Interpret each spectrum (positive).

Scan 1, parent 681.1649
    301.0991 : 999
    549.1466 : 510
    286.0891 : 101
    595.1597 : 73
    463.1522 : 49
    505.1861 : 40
Tentative formulas, best first: C24H34N4O17P+, score 0.10. Eluted at 51.3 min. Energy setting: 35.

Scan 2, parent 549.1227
    301.1069 : 999 <C17H17O5+>
    463.1159 : 121
Tentative composition C25H25O14+. A better scan would help confirm this. Estimated probability 0.84. Eluted at 51.3 min. Energy setting: 35.
Possible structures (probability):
- Peonidin 3-(6''-malonyl-glucoside), COc1cc(-c2[o+]c3cc(O)cc(O)c3cc2OC2OC(COC(=O)CC(=O)O)C(O)C(O)C2O)ccc1O as [M]+ (12%)
- COc1c(OC2OC(COC(=O)CC(=O)O)C(O)C(O)C2O)cc2oc(-c3ccc(O)cc3)cc(=O)c2c1O as [M+H]+ (4%)
- Luteolin 4'-methyl ether 7-(6''-malonylglucoside), COc1ccc(-c2cc(=O)c3c(O)cc(OC4OC(COC(=O)CC(=O)O)C(O)C(O)C4O)cc3o2)cc1O as [M+H]+ (4%)
- COc1c(OC2OC(COC(=O)CC(=O)O)C(O)C(O)C2O)cc2occ(-c3ccc(O)cc3)c(=O)c2c1O as [M+H]+ (3%)
- something else (77%)

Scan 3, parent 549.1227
    301.1431 : 999 <C18H21O4+>
    302.1341 : 414
    463.1117 : 118
    464.2265 : 70
Tentative composition C25H25O14+. A better scan would help confirm this. Estimated probability 0.84. Eluted at 51.3 min. Energy setting: 35.
Possible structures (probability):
- Peonidin 3-(6''-malonyl-glucoside), COc1cc(-c2[o+]c3cc(O)cc(O)c3cc2OC2OC(COC(=O)CC(=O)O)C(O)C(O)C2O)ccc1O as [M]+ (12%)
- COc1c(OC2OC(COC(=O)CC(=O)O)C(O)C(O)C2O)cc2oc(-c3ccc(O)cc3)cc(=O)c2c1O as [M+H]+ (4%)
- Luteolin 4'-methyl ether 7-(6''-malonylglucoside), COc1ccc(-c2cc(=O)c3c(O)cc(OC4OC(COC(=O)CC(=O)O)C(O)C(O)C4O)cc3o2)cc1O as [M+H]+ (4%)
- COc1c(OC2OC(COC(=O)CC(=O)O)C(O)C(O)C2O)cc2occ(-c3ccc(O)cc3)c(=O)c2c1O as [M+H]+ (3%)
- something else (77%)

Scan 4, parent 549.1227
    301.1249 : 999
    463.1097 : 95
Tentative composition C25H25O14+. A better scan would help confirm this. Eluted at 51.3 min. Energy setting: 35.

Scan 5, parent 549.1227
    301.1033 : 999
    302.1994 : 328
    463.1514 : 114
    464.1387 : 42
Tentative composition C25H25O14+. A better scan would help confirm this. Eluted at 51.3 min. Energy setting: 35.

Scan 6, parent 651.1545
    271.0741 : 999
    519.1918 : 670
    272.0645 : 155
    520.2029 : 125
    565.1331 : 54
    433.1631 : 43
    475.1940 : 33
Tentative formulas, best first: C23H32N4O16P+, score 0.13. Eluted at 51.3 min. Energy setting: 35.

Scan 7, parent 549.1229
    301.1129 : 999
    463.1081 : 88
Tentative composition C25H25O14+. A better scan would help confirm this. Eluted at 51.3 min. Energy setting: 35.

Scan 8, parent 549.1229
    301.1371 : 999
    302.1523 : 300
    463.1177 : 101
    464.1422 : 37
Tentative composition C25H25O14+. A better scan would help confirm this. Some main peaks are unassigned, so the spectrum may be mixed. Eluted at 51.3 min. Energy setting: 35.

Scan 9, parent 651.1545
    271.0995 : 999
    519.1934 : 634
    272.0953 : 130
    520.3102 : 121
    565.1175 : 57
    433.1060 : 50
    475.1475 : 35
Tentative formulas, best first: C21H37N2O17P2+, score 0.11. Eluted at 51.3 min. Energy setting: 35.

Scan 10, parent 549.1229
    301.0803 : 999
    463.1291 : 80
Tentative composition C25H25O14+. A better scan would help confirm this. Some main peaks are unassigned, so the spectrum may be mixed. Eluted at 51.4 min. Energy setting: 35.

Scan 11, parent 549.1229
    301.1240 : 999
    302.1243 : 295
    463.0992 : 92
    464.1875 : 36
Tentative composition C25H25O14+. A better scan would help confirm this. Eluted at 51.4 min. Energy setting: 35.

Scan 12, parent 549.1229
    301.1072 : 999 <C17H17O5+>
    463.1938 : 80
Tentative composition C25H25O14+. A better scan would help confirm this. Estimated probability 0.84. Eluted at 51.4 min. Energy setting: 35.
Possible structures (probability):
- Peonidin 3-(6''-malonyl-glucoside), COc1cc(-c2[o+]c3cc(O)cc(O)c3cc2OC2OC(COC(=O)CC(=O)O)C(O)C(O)C2O)ccc1O as [M]+ (12%)
- COc1c(OC2OC(COC(=O)CC(=O)O)C(O)C(O)C2O)cc2oc(-c3ccc(O)cc3)cc(=O)c2c1O as [M+H]+ (4%)
- Luteolin 4'-methyl ether 7-(6''-malonylglucoside), COc1ccc(-c2cc(=O)c3c(O)cc(OC4OC(COC(=O)CC(=O)O)C(O)C(O)C4O)cc3o2)cc1O as [M+H]+ (4%)
- COc1c(OC2OC(COC(=O)CC(=O)O)C(O)C(O)C2O)cc2occ(-c3ccc(O)cc3)c(=O)c2c1O as [M+H]+ (3%)
- something else (77%)

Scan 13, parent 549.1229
    301.1026 : 999 <C24H13+>
    302.1074 : 344
    463.1099 : 91
    464.2185 : 36
Tentative composition C25H25O14+. A better scan would help confirm this. Estimated probability 0.83. Eluted at 51.4 min. Energy setting: 35.
Possible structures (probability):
- Peonidin 3-(6''-malonyl-glucoside), COc1cc(-c2[o+]c3cc(O)cc(O)c3cc2OC2OC(COC(=O)CC(=O)O)C(O)C(O)C2O)ccc1O as [M]+ (12%)
- COc1c(OC2OC(COC(=O)CC(=O)O)C(O)C(O)C2O)cc2oc(-c3ccc(O)cc3)cc(=O)c2c1O as [M+H]+ (4%)
- Luteolin 4'-methyl ether 7-(6''-malonylglucoside), COc1ccc(-c2cc(=O)c3c(O)cc(OC4OC(COC(=O)CC(=O)O)C(O)C(O)C4O)cc3o2)cc1O as [M+H]+ (4%)
- COc1c(OC2OC(COC(=O)CC(=O)O)C(O)C(O)C2O)cc2occ(-c3ccc(O)cc3)c(=O)c2c1O as [M+H]+ (3%)
- something else (77%)

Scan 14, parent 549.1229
    301.1226 : 999 <C21H17O2+>
    463.2141 : 73
Tentative composition C25H25O14+. A better scan would help confirm this. Estimated probability 0.83. Eluted at 51.4 min. Energy setting: 35.
Possible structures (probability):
- Peonidin 3-(6''-malonyl-glucoside), COc1cc(-c2[o+]c3cc(O)cc(O)c3cc2OC2OC(COC(=O)CC(=O)O)C(O)C(O)C2O)ccc1O as [M]+ (12%)
- COc1c(OC2OC(COC(=O)CC(=O)O)C(O)C(O)C2O)cc2oc(-c3ccc(O)cc3)cc(=O)c2c1O as [M+H]+ (4%)
- Luteolin 4'-methyl ether 7-(6''-malonylglucoside), COc1ccc(-c2cc(=O)c3c(O)cc(OC4OC(COC(=O)CC(=O)O)C(O)C(O)C4O)cc3o2)cc1O as [M+H]+ (4%)
- COc1c(OC2OC(COC(=O)CC(=O)O)C(O)C(O)C2O)cc2occ(-c3ccc(O)cc3)c(=O)c2c1O as [M+H]+ (3%)
- something else (77%)

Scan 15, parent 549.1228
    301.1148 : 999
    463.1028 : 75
Tentative composition C25H25O14+. A better scan would help confirm this. Eluted at 51.4 min. Energy setting: 35.

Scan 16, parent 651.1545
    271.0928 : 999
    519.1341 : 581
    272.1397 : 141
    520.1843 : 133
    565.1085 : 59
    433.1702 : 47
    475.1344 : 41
Tentative formulas, best first: C40H25F2N2O3S+, score 0.23. Eluted at 51.4 min. Energy setting: 35.

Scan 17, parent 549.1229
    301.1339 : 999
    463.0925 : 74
Tentative composition C25H25O14+. A better scan would help confirm this. Some main peaks are unassigned, so the spectrum may be mixed. Eluted at 51.5 min. Energy setting: 35.

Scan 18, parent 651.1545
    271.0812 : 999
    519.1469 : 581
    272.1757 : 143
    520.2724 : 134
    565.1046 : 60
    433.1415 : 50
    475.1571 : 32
Tentative formulas, best first: C23H32N4O16P+, score 0.29. Eluted at 51.5 min. Energy setting: 35.

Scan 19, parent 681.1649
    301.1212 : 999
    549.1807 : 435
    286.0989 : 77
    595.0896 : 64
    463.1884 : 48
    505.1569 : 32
Tentative formulas, best first: C24H34N4O17P+, score 0.25. Eluted at 51.5 min. Energy setting: 35.

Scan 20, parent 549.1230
    301.0866 : 999 <C20H13O3+>
    463.1463 : 62
Tentative composition C25H25O14+. A better scan would help confirm this. Estimated probability 0.86. Eluted at 51.5 min. Energy setting: 35.
Possible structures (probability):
- Peonidin 3-(6''-malonyl-glucoside), COc1cc(-c2[o+]c3cc(O)cc(O)c3cc2OC2OC(COC(=O)CC(=O)O)C(O)C(O)C2O)ccc1O as [M]+ (15%)
- Chrysoeriol 7-O-(6''-malonyl-glucoside), COc1cc(-c2cc(=O)c3c(O)cc(OC4OC(COC(=O)CC(=O)O)C(O)C(O)C4O)cc3o2)ccc1O as [M+H]+ (6%)
- COc1c(OC2OC(COC(=O)CC(=O)O)C(O)C(O)C2O)cc2oc(-c3ccc(O)cc3)cc(=O)c2c1O as [M+H]+ (5%)
- Luteolin 4'-methyl ether 7-(6''-malonylglucoside), COc1ccc(-c2cc(=O)c3c(O)cc(OC4OC(COC(=O)CC(=O)O)C(O)C(O)C4O)cc3o2)cc1O as [M+H]+ (5%)
- something else (69%)

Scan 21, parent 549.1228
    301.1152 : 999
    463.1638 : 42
Tentative composition C25H25O14+. A better scan would help confirm this. Eluted at 51.5 min. Energy setting: 35.

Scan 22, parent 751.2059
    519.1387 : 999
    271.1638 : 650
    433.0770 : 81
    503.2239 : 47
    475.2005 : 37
Tentative formulas, best first: C45H33F2N2O5S+, score 0.12. Eluted at 51.5 min. Energy setting: 35.

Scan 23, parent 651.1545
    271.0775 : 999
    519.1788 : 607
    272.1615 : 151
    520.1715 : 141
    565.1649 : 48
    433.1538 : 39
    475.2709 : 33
Composition C29H31O17+; not identified further. A better scan would help confirm this. Eluted at 51.5 min. Energy setting: 35.

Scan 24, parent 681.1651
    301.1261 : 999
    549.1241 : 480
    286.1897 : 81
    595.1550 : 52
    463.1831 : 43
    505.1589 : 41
Mass differences fit C5H8O4 to 549.1241. Tentative formulas, best first: C24H34N4O17P+, score 0.14. Eluted at 51.5 min. Energy setting: 35.

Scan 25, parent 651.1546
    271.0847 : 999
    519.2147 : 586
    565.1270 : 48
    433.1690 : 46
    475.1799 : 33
Composition C29H31O17+; not identified further. A better scan would help confirm this. Some main peaks are unassigned, so the spectrum may be mixed. Eluted at 51.5 min. Energy setting: 35.

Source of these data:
Listed for the study as a whole: Petroselinum crispum, blank sample
Acquired on: LTQ-FT (Thermo Fisher Scientific)
Sample: organism: Petroselinum crispum; treatment: cultivation shelf grown, 34S labeled; tissue: shoot; cultivar: Paramount
Data set: LC-MS analysis of parsley
